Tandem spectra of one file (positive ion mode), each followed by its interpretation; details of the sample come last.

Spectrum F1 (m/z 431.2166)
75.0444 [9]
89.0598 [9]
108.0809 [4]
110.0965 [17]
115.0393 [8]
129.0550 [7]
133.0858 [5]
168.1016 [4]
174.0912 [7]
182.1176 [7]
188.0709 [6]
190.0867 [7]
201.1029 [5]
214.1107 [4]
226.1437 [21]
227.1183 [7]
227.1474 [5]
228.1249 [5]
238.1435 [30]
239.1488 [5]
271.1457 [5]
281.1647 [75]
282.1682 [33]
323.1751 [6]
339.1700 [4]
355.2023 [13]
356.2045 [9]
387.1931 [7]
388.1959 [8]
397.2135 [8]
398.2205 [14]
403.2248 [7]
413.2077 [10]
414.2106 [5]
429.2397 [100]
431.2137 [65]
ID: Mass differences fit H2O to 413.2077. Small ions: 129.0550 C6H9O3+, 115.0393 C5H7O3+, 110.0965 C7H12N+, 89.0598 C4H9O2+, 75.0444 C3H7O2+. Formula: undetermined. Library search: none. RT 20.0 min.

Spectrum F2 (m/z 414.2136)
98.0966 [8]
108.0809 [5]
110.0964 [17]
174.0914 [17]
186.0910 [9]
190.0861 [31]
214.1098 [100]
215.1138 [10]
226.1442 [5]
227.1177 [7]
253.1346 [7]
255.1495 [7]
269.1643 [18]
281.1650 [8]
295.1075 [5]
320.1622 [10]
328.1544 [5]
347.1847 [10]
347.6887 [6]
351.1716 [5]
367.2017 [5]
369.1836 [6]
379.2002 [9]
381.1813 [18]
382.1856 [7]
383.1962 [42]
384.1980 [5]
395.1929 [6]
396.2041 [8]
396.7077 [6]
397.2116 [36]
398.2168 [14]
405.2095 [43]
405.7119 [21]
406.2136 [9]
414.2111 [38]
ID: Small ions: 110.0964 C7H12N+, 108.0809 C7H10N+, 98.0966 C6H12N+. Formula: undetermined. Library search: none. RT 20.0 min.

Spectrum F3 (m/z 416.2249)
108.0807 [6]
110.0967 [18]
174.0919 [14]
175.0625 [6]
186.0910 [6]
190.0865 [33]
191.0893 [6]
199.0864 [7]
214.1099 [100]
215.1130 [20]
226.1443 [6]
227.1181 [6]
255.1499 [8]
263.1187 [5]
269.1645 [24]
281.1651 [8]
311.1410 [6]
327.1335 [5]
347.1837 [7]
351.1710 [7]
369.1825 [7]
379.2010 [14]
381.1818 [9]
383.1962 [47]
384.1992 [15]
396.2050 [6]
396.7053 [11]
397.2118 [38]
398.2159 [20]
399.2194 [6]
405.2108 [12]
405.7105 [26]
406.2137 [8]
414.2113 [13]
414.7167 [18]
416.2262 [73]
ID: [M+H]+ of C23H30N2O5; a weak lead is 7-Hydroxymitragynine, CCC1CN2CCC3(O)C(=Nc4cccc(OC)c43)C2CC1C(=COC)C(=O)OC or something close to it. What was isolated is the M+1 isotope of that ion. RT 20.0 min.

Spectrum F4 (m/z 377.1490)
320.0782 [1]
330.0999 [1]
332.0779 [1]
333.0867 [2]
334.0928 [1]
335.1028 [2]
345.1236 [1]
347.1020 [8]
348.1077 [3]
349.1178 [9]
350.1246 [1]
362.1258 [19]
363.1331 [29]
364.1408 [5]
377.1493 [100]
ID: Tentative composition C22H21N2O4+. Possibly formed in the source. RT 20.0 min.
Assigned peaks: 377.1493 = C22H21N2O4+ precursor | 364.1408 = C21H20N2O4+• | 363.1331 = C21H19N2O4+ (CH2 lost) | 362.1258 = C21H18N2O4+• | 349.1178 = C20H17N2O4+ (C2H4 lost) | 347.1020 = C20H15N2O4+ (C2H6 lost) | 335.1028 = C19H15N2O4+ (C3H6 lost) | 333.0867 = C19H13N2O4+ (C3H8 lost)

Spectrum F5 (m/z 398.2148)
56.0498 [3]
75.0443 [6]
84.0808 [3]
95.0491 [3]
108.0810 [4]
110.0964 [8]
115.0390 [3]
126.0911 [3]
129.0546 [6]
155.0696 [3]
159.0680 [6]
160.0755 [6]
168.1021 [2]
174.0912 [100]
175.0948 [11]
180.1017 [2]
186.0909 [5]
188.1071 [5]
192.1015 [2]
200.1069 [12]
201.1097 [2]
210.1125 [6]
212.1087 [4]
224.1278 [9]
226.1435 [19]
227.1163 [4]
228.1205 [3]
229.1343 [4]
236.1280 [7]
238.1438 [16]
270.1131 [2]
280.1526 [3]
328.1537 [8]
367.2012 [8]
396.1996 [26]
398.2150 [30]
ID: C23H29N2O4+; most likely C23H28N2O4 as [M+H]+. No structure assigned. What was isolated is the M+1 isotope of that ion. RT 20.0 min.

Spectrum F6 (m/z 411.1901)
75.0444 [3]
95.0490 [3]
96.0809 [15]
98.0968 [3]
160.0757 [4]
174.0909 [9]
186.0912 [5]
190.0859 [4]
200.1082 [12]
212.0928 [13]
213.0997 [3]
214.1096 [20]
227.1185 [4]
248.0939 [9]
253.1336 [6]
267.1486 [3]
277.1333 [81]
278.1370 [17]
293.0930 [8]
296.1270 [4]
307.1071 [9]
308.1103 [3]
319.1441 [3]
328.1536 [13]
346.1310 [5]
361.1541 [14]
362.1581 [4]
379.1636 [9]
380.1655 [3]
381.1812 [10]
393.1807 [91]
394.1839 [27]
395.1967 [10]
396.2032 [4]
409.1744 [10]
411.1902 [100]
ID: Tentative composition C23H27N2O5+. RT 20.0 min.
Candidates for C23H26N2O5 [M+H]+, with the chance of each: Pseudobrucine, COc1cc2c(cc1OC)C13CCN4CC5=CCOC6CC(=O)N2C1C6C5CC43O, p=0.13 | isobrucine N-oxide, COc1cc2c(cc1OC)C13CC[N+]4([O-])CC(=CCO)C(CC14)C1=CCC(=O)N2C13, p=0.05 | none of these, p=0.82
Assigned peaks: 411.1902 = C23H27N2O5+ precursor | 393.1807 = C23H25N2O4+ (H2O lost) | 381.1812 = C22H25N2O4+ (CH2O lost) | 379.1636 = C22H23N2O4+ (CH4O lost) | 361.1541 = C22H21N2O3+ (CH6O2 lost) | 328.1536 = C19H22NO4+ (C4H5NO lost) | 307.1071 = C18H15N2O3+ | 296.1270 = C18H18NO3+ | 293.0930 = C17H13N2O3+ | 277.1333 = C18H17N2O+ | 253.1336 = C16H17N2O+ | 248.0939 = C16H12N2O+• | 227.1185 = C14H15N2O+ | 214.1096 = C13H14N2O+• | 212.0928 = C10H14NO4+ | 200.1082 = C13H14NO+ | 190.0859 = C11H12NO2+ | 186.0912 = C12H12NO+ | 174.0909 = C11H12NO+ | 160.0757 = C10H10NO+ | 96.0809 = C6H10N+

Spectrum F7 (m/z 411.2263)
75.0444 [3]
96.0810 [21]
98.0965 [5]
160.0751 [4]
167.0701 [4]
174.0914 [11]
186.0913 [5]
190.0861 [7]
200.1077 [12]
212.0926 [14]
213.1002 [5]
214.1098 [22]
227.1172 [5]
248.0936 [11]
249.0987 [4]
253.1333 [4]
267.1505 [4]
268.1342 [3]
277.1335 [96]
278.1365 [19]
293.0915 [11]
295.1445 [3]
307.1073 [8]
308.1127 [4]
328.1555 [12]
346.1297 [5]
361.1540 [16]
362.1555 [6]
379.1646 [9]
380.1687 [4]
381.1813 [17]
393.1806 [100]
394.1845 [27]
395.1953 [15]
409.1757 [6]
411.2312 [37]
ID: Small ions: 98.0965 C6H12N+, 96.0810 C6H10N+. Formula: undetermined. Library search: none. RT 20.0 min.

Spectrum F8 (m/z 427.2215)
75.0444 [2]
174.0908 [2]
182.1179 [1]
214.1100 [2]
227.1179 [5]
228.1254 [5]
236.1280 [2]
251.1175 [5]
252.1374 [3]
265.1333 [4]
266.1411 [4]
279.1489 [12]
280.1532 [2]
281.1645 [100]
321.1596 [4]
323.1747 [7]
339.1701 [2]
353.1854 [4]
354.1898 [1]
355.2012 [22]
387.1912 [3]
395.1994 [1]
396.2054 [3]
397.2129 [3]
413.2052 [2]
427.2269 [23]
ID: Mass differences fit C6H10O4 to 281.1645. Ranked ion formulas (unconfirmed): C24H31N2O5+ 0.19. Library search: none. RT 20.0 min.

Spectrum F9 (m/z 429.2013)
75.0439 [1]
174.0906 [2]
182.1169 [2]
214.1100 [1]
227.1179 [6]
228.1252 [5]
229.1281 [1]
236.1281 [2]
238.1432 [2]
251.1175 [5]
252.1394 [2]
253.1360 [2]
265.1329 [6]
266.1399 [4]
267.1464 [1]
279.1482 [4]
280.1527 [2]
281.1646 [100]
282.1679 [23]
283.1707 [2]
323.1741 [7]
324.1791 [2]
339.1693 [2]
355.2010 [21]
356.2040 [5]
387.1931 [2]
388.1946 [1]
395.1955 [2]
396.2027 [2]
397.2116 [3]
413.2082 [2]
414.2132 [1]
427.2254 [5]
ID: C23H29N2O6+; most likely C23H28N2O6 as [M+H]+. No structure assigned. RT 20.0 min.
Assigned peaks: 355.2010 = C21H27N2O3+ (C2H2O3 lost) | 323.1741 = C20H23N2O2+ | 281.1646 = C18H21N2O+ | 279.1482 = C18H19N2O+ | 265.1329 = C17H17N2O+ | 251.1175 = C16H15N2O+ | 227.1179 = C14H15N2O+

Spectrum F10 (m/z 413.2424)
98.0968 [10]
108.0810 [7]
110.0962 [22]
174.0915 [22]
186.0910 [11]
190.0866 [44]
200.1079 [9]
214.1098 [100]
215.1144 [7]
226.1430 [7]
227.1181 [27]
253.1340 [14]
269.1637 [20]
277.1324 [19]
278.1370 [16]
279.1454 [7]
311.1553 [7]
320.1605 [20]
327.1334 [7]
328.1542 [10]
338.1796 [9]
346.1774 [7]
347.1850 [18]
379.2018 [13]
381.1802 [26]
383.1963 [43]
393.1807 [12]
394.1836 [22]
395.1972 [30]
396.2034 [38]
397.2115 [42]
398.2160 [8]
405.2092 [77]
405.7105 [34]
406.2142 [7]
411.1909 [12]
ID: Small ions: 110.0962 C7H12N+, 108.0810 C7H10N+, 98.0968 C6H12N+. Formula: undetermined. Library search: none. RT 20.1 min.

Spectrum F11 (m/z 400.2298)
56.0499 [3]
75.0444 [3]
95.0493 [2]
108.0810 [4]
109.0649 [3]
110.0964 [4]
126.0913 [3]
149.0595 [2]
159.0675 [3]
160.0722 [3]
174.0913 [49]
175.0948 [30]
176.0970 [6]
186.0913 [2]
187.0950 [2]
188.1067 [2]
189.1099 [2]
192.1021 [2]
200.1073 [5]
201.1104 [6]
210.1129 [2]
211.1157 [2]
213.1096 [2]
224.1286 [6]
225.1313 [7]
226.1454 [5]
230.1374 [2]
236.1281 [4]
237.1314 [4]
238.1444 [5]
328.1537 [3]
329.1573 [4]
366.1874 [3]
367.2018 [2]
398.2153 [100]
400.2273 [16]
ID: Composition C23H31N2O4+; not identified further. What was isolated is the M+1 isotope of that ion. RT 20.1 min.

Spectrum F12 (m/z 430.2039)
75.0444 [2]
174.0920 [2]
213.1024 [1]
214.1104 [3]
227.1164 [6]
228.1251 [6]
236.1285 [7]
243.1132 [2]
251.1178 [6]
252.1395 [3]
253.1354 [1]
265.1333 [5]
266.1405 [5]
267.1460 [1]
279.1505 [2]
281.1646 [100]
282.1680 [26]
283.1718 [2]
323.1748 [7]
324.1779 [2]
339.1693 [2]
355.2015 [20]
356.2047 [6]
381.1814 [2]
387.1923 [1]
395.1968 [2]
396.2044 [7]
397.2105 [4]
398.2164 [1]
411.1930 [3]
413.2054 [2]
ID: Tentative composition C23H29N2O6+. What was isolated is the M+1 isotope of that ion. RT 20.1 min.

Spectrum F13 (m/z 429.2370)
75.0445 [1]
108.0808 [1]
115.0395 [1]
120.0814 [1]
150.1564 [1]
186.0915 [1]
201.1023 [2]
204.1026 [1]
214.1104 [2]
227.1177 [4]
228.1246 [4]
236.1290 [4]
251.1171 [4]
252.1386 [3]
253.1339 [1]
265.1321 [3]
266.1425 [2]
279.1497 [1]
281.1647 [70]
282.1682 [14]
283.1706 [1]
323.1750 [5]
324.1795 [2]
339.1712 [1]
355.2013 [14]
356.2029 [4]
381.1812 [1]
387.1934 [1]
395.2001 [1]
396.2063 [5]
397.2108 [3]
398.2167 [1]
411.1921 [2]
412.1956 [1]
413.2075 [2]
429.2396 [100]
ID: Ranked ion formulas (unconfirmed): C24H33N2O5+ 0.11. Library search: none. RT 20.1 min.

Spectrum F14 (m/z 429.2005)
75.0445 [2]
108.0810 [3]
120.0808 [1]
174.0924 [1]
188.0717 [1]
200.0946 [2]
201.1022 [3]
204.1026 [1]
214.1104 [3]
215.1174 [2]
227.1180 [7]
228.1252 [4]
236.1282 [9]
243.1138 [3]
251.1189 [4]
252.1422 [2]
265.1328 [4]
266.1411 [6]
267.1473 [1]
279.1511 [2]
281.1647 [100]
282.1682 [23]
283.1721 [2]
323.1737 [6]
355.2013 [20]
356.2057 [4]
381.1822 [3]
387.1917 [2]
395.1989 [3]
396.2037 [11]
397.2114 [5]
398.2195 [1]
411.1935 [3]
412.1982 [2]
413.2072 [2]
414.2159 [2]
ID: C23H29N2O6+; most likely C23H28N2O6 as [M+H]+. No structure assigned. RT 20.1 min.
Assigned peaks: 355.2013 = C21H27N2O3+ (C2H2O3 lost) | 281.1647 = C18H21N2O+ | 265.1328 = C17H17N2O+ | 251.1189 = C16H15N2O+ | 236.1282 = C13H18NO3+ | 227.1180 = C14H15N2O+

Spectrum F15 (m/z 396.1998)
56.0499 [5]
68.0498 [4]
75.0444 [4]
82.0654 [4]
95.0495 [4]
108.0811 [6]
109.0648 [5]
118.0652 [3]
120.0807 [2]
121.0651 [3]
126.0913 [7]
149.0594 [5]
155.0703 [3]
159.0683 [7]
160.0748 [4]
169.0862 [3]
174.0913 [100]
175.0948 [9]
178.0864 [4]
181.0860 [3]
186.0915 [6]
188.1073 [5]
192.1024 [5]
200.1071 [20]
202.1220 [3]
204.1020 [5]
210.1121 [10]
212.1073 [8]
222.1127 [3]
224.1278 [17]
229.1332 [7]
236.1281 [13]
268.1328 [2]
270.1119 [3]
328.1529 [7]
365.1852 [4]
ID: Tentative composition C23H27N2O4+. What was isolated is the M+1 isotope of that ion. RT 20.1 min.

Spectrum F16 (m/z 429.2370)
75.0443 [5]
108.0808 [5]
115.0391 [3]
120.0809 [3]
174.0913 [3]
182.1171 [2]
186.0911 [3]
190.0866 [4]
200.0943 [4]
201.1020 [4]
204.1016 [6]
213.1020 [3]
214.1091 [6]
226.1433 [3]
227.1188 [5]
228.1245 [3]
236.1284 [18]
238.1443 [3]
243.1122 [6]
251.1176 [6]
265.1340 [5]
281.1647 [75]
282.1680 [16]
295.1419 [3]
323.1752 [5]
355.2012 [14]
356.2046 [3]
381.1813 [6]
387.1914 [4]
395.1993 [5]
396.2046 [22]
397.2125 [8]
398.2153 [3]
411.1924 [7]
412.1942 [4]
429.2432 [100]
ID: Mass differences fit CH4O to 397.2125. Small ions: 108.0808 C7H10N+, 75.0443 C3H7O2+. Ranked ion formulas (unconfirmed): C24H33N2O5+ 0.11. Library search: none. RT 20.2 min.

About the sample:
Species: Mitragyna speciosa
Instrument: Q Exactive Plus
Strain: red vein
Material: leaf
Method: positive mode, Q Exactive Plus
Data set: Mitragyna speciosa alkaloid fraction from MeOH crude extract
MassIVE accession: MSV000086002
